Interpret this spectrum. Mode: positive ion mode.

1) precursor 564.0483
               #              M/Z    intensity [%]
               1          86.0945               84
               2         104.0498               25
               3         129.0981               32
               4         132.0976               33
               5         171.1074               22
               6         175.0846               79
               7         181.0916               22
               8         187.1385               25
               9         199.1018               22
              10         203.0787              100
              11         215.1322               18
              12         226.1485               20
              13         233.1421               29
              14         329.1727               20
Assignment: Fragments with one fitting formula: 104.0498 C7H6N+. RT 3.3 min.

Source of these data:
Organism: Mus musculus
Mass spectrometer: impact
Method: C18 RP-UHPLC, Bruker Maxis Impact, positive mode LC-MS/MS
Tags: GNPS, Metabolomics, mus musculus
MassIVE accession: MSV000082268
